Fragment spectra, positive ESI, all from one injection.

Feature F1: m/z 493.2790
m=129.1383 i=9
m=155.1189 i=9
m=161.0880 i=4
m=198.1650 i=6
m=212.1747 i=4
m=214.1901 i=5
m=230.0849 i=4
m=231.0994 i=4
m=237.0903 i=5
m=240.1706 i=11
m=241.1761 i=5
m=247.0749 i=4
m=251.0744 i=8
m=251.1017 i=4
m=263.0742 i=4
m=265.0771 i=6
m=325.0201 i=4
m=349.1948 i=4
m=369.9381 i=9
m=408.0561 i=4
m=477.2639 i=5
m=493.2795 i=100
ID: Tentative composition C28H37N4O4+. This scan alone may not settle the call. Retention 144 s.

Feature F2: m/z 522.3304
m=126.0519 i=18
m=147.0146 i=7
m=159.0947 i=7
m=183.1457 i=19
m=195.1108 i=12
m=211.1435 i=15
m=212.1375 i=8
m=215.1398 i=31 = C10H19N2O3+
m=260.0813 i=8 = C16H10N3O+
m=305.1057 i=7
m=312.1954 i=41 = C20H26NO2+
m=313.1980 i=11
m=382.7050 i=8
m=405.2585 i=7
m=409.2384 i=11 = C24H31N3O3+•
m=410.2479 i=10
m=423.1779 i=7
m=432.1972 i=8
m=441.5364 i=7
m=460.6719 i=7
m=520.6138 i=7
m=522.3304 i=100 = C26H44N5O6+ precursor
ID: Ion C26H44N5O6+, likely [M+H]+ of C26H43N5O6; structure open. This scan alone may not settle the call. (p = 0.93). Retention 146 s.
Possible structures for C26H43N5O6 [M+H]+ (probability): 0.08 CCC(C)C(N)C(=O)N1CCCC1C(=O)N1CCCC1C(=O)N1CCCC1C(=O)NC(C(=O)O)C(C)C (in silico); 0.07 CC(C)CC(N)C(=O)N1CCCC1C(=O)N1CCCC1C(=O)N1CCCC1C(=O)NC(C(=O)O)C(C)C (in silico); 0.85 other

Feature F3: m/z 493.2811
m=98.0967 i=2 = C6H12N+
m=112.1118 i=2 = C7H14N+
m=129.1379 i=2 = C7H17N2+
m=155.1181 i=6 = C8H15N2O+
m=156.1230 i=1
m=198.1588 i=4
m=212.1752 i=2 = C11H22N3O+
m=219.0799 i=3
m=223.0735 i=3 = C13H9N3O+•
m=225.0895 i=1 = C13H11N3O+•
m=229.2027 i=3 = C11H25N4O+
m=237.0902 i=2
m=240.1697 i=2 = C12H22N3O2+
m=247.0739 i=1 = C15H9N3O+•
m=251.0707 i=7 = C16H11O3+
m=265.0857 i=12 = C17H13O3+
m=348.1232 i=1 = C21H18NO4+ loss of C7H19N3
m=348.1624 i=1
m=419.1974 i=2 = C25H27N2O4+ loss of C3H10N2
m=464.2509 i=3
m=476.2563 i=3 = C28H34N3O4+ loss of NH3
m=493.2814 i=100 = C28H37N4O4+ precursor
ID: Tentatively O=C1C2c3cc(ccc3OC2c2ccc(O)cc2)C2CC(O)=NCCCN1CCCCNCCCN2 or a related isomer (C28H36N4O4, [M+H]+). This scan alone may not settle the call. (p = 0.51). Retention 147 s.
Possible structures for C28H36N4O4 [M+H]+ (probability): 0.38 O=C1C2c3cc(ccc3OC2c2ccc(O)cc2)C2CC(O)=NCCCN1CCCCNCCCN2; 0.11 O=C1CC2NCCCNCCCCN(CCCN1)C(=O)C1c3c(cccc32)OC1c1ccc(O)cc1; 0.05 O=C1CC2NCCCNCCCCN(CCCN1)C(=O)C=Cc1ccc(O)c(c1)Oc1ccc2cc1; 0.46 other

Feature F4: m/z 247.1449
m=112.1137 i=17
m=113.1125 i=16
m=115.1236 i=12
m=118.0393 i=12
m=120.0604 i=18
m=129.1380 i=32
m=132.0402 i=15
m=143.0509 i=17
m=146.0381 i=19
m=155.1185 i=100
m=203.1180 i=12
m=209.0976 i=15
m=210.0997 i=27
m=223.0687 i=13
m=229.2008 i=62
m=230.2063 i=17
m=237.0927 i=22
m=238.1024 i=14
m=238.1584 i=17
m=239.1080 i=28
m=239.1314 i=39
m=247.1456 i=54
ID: Tentative composition C14H19N2O2+. This scan alone may not settle the call. Some main peaks are unassigned, so the spectrum may be mixed. Retention 147 s.

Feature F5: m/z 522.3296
m=126.0541 i=7
m=167.1171 i=14 = C7H13N5+•
m=179.9429 i=7
m=181.1061 i=6
m=183.1507 i=9 = C10H19N2O+
m=195.1157 i=10
m=211.1460 i=31
m=212.1577 i=5
m=215.1380 i=55
m=227.7980 i=5
m=305.9978 i=5
m=309.2001 i=6
m=311.2162 i=5
m=312.1920 i=78 = C15H26N3O4+
m=313.1943 i=17
m=340.1602 i=7 = C14H22N5O5+ loss of C12H22O
m=348.7048 i=6
m=409.2454 i=20 = C20H33N4O5+ loss of C6H11NO
m=410.2488 i=19
m=484.1328 i=7
m=519.2191 i=7
m=522.3304 i=100 = C26H44N5O6+ precursor
ID: Ion C26H44N5O6+, likely [M+H]+ of C26H43N5O6; structure open. This scan alone may not settle the call. (p = 0.93). Retention 147 s.
Possible structures for C26H43N5O6 [M+H]+ (probability): 0.08 CCC(C)C(N)C(=O)N1CCCC1C(=O)N1CCCC1C(=O)N1CCCC1C(=O)NC(C(=O)O)C(C)C (in silico); 0.07 CC(C)CC(N)C(=O)N1CCCC1C(=O)N1CCCC1C(=O)N1CCCC1C(=O)NC(C(=O)O)C(C)C (in silico); 0.85 other

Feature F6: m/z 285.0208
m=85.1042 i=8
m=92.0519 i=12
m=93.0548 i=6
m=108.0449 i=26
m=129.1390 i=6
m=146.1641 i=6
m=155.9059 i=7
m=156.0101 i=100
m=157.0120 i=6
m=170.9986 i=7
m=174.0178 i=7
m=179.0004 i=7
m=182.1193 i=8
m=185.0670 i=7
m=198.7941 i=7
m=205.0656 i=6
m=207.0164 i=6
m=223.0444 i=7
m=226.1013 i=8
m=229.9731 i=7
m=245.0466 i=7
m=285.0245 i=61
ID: Ranked ion formulas (unconfirmed): C10H10ClN4O2S+, score 0.11. Retention 149 s.

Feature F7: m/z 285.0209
m=92.0499 i=11 = C6H6N+ from *c1ccc(N)cc1
m=108.0438 i=11 = C6H6NO+ loss of C4H4ClN3OS
m=130.0138 i=8
m=156.0114 i=100 = C6H6NO2S+ from *S(=O)(=O)c1ccc(N)cc1
m=157.0106 i=9
m=158.0074 i=4
m=285.0239 i=46 = C10H10ClN4O2S+ precursor
ID: [M+H]+ of C10H9ClN4O2S, probably Sulfachloropyridazine, Nc1ccc(S(=O)(=O)Nc2ccc(Cl)nn2)cc1. This scan alone may not settle the call. (p = 0.77). Retention 151 s.
Possible structures for C10H9ClN4O2S [M+H]+ (probability): 0.77 Sulfachloropyridazine, Nc1ccc(S(=O)(=O)Nc2ccc(Cl)nn2)cc1; 0.10 Sulfaclozine, Nc1ccc(S(=O)(=O)Nc2cncc(Cl)n2)cc1; 0.13 other

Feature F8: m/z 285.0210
m=92.0504 i=21 = C6H6N+ from *c1ccc(N)cc1
m=108.0454 i=15 = C6H6NO+ loss of C4H4ClN3OS
m=156.0104 i=100 = C4H4N4OS+•
m=157.0155 i=6
m=159.9281 i=4
m=234.0468 i=4
m=285.0203 i=41 = C10H10ClN4O2S+ precursor
ID: [M+H]+ of C10H9ClN4O2S, probably Sulfachloropyridazine, Nc1ccc(S(=O)(=O)Nc2ccc(Cl)nn2)cc1. (p = 0.87). Retention 152 s.
Possible structures for C10H9ClN4O2S [M+H]+ (probability): 0.87 Sulfachloropyridazine, Nc1ccc(S(=O)(=O)Nc2ccc(Cl)nn2)cc1; 0.04 Sulfaclozine, Nc1ccc(S(=O)(=O)Nc2cncc(Cl)n2)cc1; 0.09 other

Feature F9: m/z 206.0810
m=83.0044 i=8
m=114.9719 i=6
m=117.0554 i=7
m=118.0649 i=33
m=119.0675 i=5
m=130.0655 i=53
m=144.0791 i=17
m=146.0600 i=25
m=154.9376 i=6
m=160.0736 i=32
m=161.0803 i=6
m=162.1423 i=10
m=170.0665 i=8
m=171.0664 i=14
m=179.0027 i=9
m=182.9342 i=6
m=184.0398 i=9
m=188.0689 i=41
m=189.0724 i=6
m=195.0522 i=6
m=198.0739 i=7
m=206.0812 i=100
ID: Ion formula C11H12NO3+; adduct and structure open. This scan alone may not settle the call. Retention 152 s.

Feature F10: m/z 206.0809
m=105.0311 i=8
m=118.0671 i=13
m=119.0619 i=4
m=130.0648 i=38 = C9H8N+ loss of C2H4O3
m=130.9990 i=4
m=131.0706 i=7
m=132.0801 i=9 = C9H10N+ loss of C2H2O3
m=142.0674 i=4
m=146.0548 i=9
m=147.0486 i=5
m=157.1232 i=4
m=160.0750 i=23 = C10H10NO+ loss of CH2O2
m=168.0340 i=4
m=170.0625 i=12
m=181.0134 i=4
m=188.0702 i=41 = C11H10NO2+ loss of H2O
m=189.0477 i=4
m=189.0775 i=13
m=191.0274 i=4
m=195.0491 i=4
m=204.0563 i=4
m=206.0808 i=100 = C11H12NO3+ precursor
ID: [M+H]+ of C11H11NO3; best candidate, uncertain: Indolelactic acid, O=C(O)C(O)Cc1c[nH]c2ccccc12. This scan alone may not settle the call. (p = 0.60). Retention 155 s.
Possible structures for C11H11NO3 [M+H]+ (probability): 0.60 Indolelactic acid, O=C(O)C(O)Cc1c[nH]c2ccccc12; 0.08 2-hydroxy-3-(1H-indol-6-yl)propanoic acid, O=C(O)C(O)Cc1ccc2cc[nH]c2c1; 0.04 2-hydroxy-3-(1H-indol-5-yl)propanoic acid, O=C(O)C(O)Cc1ccc2[nH]ccc2c1; 0.28 other

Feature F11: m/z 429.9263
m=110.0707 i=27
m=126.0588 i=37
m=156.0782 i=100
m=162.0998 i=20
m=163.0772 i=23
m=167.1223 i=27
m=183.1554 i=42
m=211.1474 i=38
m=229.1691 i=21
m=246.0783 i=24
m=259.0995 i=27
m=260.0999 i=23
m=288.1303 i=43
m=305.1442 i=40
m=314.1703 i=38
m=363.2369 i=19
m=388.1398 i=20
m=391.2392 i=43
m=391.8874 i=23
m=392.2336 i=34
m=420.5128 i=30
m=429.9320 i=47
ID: Small ions: 110.0707 C5H8N3+. Often a marker: 110.0707 (histidine immonium); isomers are possible. Retention 155 s.

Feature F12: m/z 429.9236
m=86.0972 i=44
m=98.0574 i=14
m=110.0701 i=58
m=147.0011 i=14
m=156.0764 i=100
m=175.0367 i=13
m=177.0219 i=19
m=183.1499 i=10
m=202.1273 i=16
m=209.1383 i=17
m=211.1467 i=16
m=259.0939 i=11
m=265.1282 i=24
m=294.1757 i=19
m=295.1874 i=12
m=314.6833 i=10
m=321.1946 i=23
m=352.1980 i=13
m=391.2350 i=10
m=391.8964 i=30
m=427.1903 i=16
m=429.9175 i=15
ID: Small ions: 156.0764 C6H10N3O2+, 86.0972 C5H12N+. Often a marker: 86.0972 (leucine or isoleucine immonium); isomers are possible. Retention 156 s.

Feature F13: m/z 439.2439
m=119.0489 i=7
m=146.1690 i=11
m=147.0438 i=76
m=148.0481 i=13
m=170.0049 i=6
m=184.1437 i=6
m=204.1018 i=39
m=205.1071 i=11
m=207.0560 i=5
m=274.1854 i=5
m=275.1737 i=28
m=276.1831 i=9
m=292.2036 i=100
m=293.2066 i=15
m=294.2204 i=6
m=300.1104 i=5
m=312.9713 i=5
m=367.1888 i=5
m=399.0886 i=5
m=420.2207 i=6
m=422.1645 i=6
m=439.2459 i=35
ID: Tentatively Dicoumaroyl Spermidine, O=C(C=Cc1ccc(O)cc1)NCCCCNCCCNC(=O)C=Cc1ccc(O)cc1 or a related isomer (C25H31N3O4, [M+H]+). What was isolated is the M+1 isotope of that ion. (p = 0.52). Retention 161 s.

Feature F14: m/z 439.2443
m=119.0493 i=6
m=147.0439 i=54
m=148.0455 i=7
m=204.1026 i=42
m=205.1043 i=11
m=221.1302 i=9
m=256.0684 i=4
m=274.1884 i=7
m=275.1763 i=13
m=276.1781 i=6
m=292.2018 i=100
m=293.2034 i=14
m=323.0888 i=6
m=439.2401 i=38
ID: Tentatively Dicoumaroyl Spermidine, O=C(C=Cc1ccc(O)cc1)NCCCCNCCCNC(=O)C=Cc1ccc(O)cc1 or a related isomer (C25H31N3O4, [M+H]+). What was isolated is the M+1 isotope of that ion. (p = 0.63). Retention 162 s.

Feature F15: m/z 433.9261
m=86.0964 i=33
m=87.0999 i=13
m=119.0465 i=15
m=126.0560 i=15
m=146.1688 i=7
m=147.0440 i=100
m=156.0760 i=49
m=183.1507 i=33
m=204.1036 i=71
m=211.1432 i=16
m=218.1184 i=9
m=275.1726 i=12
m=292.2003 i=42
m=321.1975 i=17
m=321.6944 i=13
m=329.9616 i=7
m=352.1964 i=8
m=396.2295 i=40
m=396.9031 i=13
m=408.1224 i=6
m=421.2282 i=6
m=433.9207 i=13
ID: Small ions: 126.0560 C6H8NO2+, 86.0964 C5H12N+. Often a marker: 86.0964 (leucine or isoleucine immonium); isomers are possible. Retention 166 s.

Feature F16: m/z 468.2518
m=145.0303 i=6
m=147.0439 i=13 = C9H7O2+
m=177.0538 i=37 = C8H7N3O2+•
m=178.0592 i=3
m=204.1036 i=15 = C12H14NO2+
m=204.8898 i=2
m=221.1294 i=2 = C12H17N2O2+
m=234.1107 i=12
m=235.1255 i=3
m=251.1398 i=3 = C13H19N2O3+
m=274.1936 i=2
m=275.1668 i=3
m=292.2009 i=14 = C16H26N3O2+ loss of C10H8O3
m=293.1945 i=5
m=305.1934 i=5
m=305.9148 i=2
m=322.2123 i=19 = C17H28N3O3+ loss of C9H6O2
m=323.2141 i=9
m=432.2424 i=2
m=451.2252 i=4 = C26H31N2O5+ loss of NH3
m=460.1978 i=2
m=468.2509 i=100 = C26H34N3O5+ precursor
ID: Tentatively COc1cc(C=CC(=O)NCCCCN(CCCN)C(=O)C=Cc2ccc(O)cc2)ccc1O or a related isomer (C26H33N3O5, [M+H]+). Likely class: Cinnamic acids and derivatives. (p = 0.52). Retention 171 s.
Possible structures for C26H33N3O5 [M+H]+ (probability): 0.11 COc1cc(C=CC(=O)NCCCCN(CCCN)C(=O)C=Cc2ccc(O)cc2)ccc1O; 0.11 COc1cc(C=CC(=O)NCCCCNCCCNC(=O)C=Cc2ccc(O)cc2)ccc1O; 0.10 COc1cc(C=CC(=O)N(CCCCN)CCCNC(=O)C=Cc2ccc(O)cc2)ccc1O; 0.05 COc1cc(C=CC(=O)NCCCNCCCCNC(=O)C=Cc2ccc(O)cc2)ccc1O; 0.63 other

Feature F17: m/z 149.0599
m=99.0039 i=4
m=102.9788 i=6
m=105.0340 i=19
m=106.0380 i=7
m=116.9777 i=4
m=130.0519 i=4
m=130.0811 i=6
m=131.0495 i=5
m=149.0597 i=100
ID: Ion C9H9O2+, likely [M+H]+ of C9H8O2; structure open. Retention 173 s.

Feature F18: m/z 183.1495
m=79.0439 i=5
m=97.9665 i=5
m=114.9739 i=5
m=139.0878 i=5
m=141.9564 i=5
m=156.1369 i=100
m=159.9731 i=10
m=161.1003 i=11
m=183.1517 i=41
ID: Ion formula C10H19N2O+; adduct and structure open. This scan alone may not settle the call. Retention 181 s.

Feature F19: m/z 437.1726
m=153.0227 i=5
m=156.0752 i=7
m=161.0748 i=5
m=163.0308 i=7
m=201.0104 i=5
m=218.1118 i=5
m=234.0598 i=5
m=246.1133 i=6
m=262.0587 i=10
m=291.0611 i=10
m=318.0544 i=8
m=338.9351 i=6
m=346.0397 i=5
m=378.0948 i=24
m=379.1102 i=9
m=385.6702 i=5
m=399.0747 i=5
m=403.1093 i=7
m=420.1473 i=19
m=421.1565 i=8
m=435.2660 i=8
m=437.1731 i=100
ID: Tentative composition C24H25N2O6+. This scan alone may not settle the call. Retention 189 s.

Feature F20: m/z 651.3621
m=264.1205 i=9 = C9H18N3O6+
m=337.0251 i=6
m=337.0644 i=9
m=337.1056 i=100 = C15H17N2O7+
m=338.1085 i=20
m=359.2036 i=5 = C13H31N2O9+
m=592.3800 i=10
m=651.3608 i=5 = C32H51N4O10+ precursor
ID: Ion C32H51N4O10+, likely [M+H]+ of C32H50N4O10; structure open. This scan alone may not settle the call. (p = 0.86). Retention 190 s.
Possible structures for C32H50N4O10 [M+H]+ (probability): 0.14 CC(C)CC(NC(=O)C(Cc1ccccc1)NCC(=O)C(O)C(O)C(O)CO)C(=O)NC(CC(C)C)C(=O)N1CCCC1C(=O)O (in silico); 0.86 other

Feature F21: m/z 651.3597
m=198.0937 i=7
m=212.1319 i=5
m=264.1169 i=6
m=337.1039 i=100
m=338.1073 i=37
m=405.2079 i=5
m=518.3022 i=4 = C31H40N3O4+ loss of CH11NO6
m=592.3842 i=6
m=597.3236 i=8
m=633.3491 i=5 = C32H49N4O9+ loss of H2O
m=651.3625 i=18 = C32H51N4O10+ precursor
ID: Ion C32H51N4O10+, likely [M+H]+ of C32H50N4O10; structure open. This scan alone may not settle the call. (p = 0.87). Retention 191 s.
Possible structures for C32H50N4O10 [M+H]+ (probability): 0.14 CC(C)CC(NC(=O)C(Cc1ccccc1)NCC(=O)C(O)C(O)C(O)CO)C(=O)NC(CC(C)C)C(=O)N1CCCC1C(=O)O (in silico); 0.86 other

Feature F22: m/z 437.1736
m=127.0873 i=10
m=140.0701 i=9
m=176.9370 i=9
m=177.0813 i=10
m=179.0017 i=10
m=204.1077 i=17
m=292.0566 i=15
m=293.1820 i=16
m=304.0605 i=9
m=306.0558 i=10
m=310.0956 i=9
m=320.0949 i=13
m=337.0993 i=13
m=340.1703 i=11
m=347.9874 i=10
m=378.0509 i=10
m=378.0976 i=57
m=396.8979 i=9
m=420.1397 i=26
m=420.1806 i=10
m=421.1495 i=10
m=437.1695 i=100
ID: Tentative composition C24H25N2O6+. This scan alone may not settle the call. Retention 191 s.

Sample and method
Species: Homo sapiens
MS platform: impact
Sample: extract: ethanol-water (9:1); method: C18 reverse phase, ESI positive, Maxis Impact HD; clinical group: healthy; time: day 12; material: feces
Project: Malawi Legume Study
